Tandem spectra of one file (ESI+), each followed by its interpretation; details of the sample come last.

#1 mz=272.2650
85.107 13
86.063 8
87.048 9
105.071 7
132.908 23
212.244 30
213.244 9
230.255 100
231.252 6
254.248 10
Losses from the precursor: C2H4O2 to 212.244. Retention 5.6 min.

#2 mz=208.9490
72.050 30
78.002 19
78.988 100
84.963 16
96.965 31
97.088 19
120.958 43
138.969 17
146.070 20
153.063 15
Reads as inorganic or metal-containing ion. This scan alone may not settle the call. Retention 4.2 min.

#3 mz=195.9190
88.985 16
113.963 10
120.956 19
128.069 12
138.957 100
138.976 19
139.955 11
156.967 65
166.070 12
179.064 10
Reads as inorganic or metal-containing ion. Retention 4.2 min.

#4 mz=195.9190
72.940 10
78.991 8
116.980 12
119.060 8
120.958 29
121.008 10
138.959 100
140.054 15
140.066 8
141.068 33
Reads as inorganic or metal-containing ion. This scan alone may not settle the call. Retention 4.3 min.

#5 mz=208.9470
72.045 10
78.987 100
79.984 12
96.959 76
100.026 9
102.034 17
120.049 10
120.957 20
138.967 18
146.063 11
Not annotated. Retention 5.1 min.

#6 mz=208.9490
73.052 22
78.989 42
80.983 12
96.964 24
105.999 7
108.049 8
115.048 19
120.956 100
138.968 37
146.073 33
Reads as inorganic or metal-containing ion. Retention 4.2 min.

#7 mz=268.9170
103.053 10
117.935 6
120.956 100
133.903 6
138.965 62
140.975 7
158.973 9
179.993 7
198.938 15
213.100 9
Reads as inorganic or metal-containing ion. Retention 4.0 min.

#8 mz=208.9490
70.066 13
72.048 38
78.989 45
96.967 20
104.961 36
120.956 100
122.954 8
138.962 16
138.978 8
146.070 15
Reads as inorganic or metal-containing ion. Retention 4.0 min.

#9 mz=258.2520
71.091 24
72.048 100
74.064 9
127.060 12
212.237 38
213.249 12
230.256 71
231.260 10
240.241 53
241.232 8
Losses from the precursor: H2O to 240.241, CO to 230.256. Retention 5.4 min.

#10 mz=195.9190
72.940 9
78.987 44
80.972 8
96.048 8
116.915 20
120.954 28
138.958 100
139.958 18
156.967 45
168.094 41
Reads as inorganic or metal-containing ion. Retention 4.2 min.

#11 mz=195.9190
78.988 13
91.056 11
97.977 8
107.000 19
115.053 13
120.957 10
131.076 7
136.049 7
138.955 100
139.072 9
Reads as inorganic or metal-containing ion. This scan alone may not settle the call. Retention 4.9 min.

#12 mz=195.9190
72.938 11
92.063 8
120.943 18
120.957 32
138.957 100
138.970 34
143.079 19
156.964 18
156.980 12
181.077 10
Reads as inorganic or metal-containing ion. Retention 4.8 min.

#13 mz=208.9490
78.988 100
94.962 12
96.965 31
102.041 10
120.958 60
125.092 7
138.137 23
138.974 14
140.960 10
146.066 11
Reads as inorganic or metal-containing ion. This scan alone may not settle the call. Retention 4.9 min.

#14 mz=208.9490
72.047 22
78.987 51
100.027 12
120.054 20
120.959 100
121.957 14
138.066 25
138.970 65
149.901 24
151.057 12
Reads as inorganic or metal-containing ion. This scan alone may not settle the call. Retention 4.0 min.

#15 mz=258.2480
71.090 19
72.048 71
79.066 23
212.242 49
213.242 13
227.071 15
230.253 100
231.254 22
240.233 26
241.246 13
Losses from the precursor: CO to 230.253, CH2O2 to 212.242. Retention 5.3 min.

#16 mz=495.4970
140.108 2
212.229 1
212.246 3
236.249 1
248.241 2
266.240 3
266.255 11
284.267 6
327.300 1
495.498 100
By mass alone: 140.108 C8H14NO+. Retention 4.5 min.

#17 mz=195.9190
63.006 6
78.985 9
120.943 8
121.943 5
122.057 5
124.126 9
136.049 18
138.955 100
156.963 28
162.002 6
Reads as inorganic or metal-containing ion. Retention 5.2 min.

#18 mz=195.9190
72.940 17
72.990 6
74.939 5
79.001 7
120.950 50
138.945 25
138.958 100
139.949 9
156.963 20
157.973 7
Reads as inorganic or metal-containing ion. Retention 4.8 min.

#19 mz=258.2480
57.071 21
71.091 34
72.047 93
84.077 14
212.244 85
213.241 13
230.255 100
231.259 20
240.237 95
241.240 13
Losses from the precursor: H2O to 240.237. Retention 5.4 min.

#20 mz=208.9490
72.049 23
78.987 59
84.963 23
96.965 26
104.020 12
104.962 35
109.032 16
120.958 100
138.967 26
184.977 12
Reads as inorganic or metal-containing ion. This scan alone may not settle the call. Retention 4.1 min.

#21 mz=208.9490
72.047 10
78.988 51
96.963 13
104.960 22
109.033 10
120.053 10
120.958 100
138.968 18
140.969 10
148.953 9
Reads as inorganic or metal-containing ion. Retention 4.1 min.

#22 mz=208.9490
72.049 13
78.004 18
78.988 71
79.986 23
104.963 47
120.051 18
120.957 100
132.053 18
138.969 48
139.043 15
Reads as inorganic or metal-containing ion. This scan alone may not settle the call. Retention 4.1 min.

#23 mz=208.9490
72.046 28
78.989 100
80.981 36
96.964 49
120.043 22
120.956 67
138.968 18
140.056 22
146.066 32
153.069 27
Reads as inorganic or metal-containing ion. This scan alone may not settle the call. Retention 4.3 min.

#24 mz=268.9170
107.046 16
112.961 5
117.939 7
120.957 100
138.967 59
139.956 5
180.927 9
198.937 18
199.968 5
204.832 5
Reads as inorganic or metal-containing ion. Retention 4.0 min.

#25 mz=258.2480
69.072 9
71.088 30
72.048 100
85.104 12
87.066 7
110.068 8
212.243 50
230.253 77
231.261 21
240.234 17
Losses from the precursor: CO to 230.253, CH2O2 to 212.243. Retention 5.4 min.

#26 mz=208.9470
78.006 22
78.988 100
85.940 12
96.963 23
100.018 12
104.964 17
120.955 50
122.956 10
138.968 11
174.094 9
Unknown. Retention 4.4 min.

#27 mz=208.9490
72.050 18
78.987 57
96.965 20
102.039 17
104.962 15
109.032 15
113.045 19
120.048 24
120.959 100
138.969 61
Reads as inorganic or metal-containing ion. This scan alone may not settle the call. Retention 4.1 min.

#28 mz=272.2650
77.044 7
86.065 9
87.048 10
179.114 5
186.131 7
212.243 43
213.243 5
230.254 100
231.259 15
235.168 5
Losses from the precursor: C2H2O to 230.254, C2H4O2 to 212.243. Retention 5.6 min.

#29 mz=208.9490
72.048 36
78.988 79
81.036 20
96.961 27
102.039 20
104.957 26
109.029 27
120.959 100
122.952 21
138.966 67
Reads as inorganic or metal-containing ion. This scan alone may not settle the call. Retention 4.1 min.

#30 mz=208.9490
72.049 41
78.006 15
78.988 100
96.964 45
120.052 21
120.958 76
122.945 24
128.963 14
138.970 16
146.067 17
Reads as inorganic or metal-containing ion. Retention 5.1 min.

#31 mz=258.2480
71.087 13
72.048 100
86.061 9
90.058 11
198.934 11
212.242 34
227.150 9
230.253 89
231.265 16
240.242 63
Losses from the precursor: CO to 230.253, CH2O2 to 212.242. Retention 5.5 min.

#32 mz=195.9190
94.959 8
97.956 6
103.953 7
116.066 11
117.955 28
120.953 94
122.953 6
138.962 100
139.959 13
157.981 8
Reads as inorganic or metal-containing ion. Retention 4.1 min.

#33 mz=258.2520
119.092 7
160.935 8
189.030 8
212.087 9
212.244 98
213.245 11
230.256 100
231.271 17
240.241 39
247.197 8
Losses from the precursor: H2O to 240.241, CO to 230.256. Retention 5.3 min.

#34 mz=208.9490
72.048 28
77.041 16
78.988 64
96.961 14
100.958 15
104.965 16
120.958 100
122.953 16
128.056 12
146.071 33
Reads as inorganic or metal-containing ion. This scan alone may not settle the call. Retention 4.8 min.

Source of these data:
Organism or sample type: Rhizoctonia solani
Instrument: Xevo G2 Q-Tof
Preparation in this study: Extracts from agar cultures analysed by LC-MS on a Xevo G2 Q-Tof, centroid data; three injections per sample.
Study design: Bacillus velezensis was grown alone and in co-culture with the pathogens Burkholderia glumae, Gaeumannomyces graminis and Rhizoctonia solani on LB or PDA. Extracts from monocultures, co-culture zones and interaction zones were compared with medium blanks to study metabolites produced during antagonism.
Title: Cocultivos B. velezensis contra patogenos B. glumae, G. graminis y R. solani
Tags: coculture
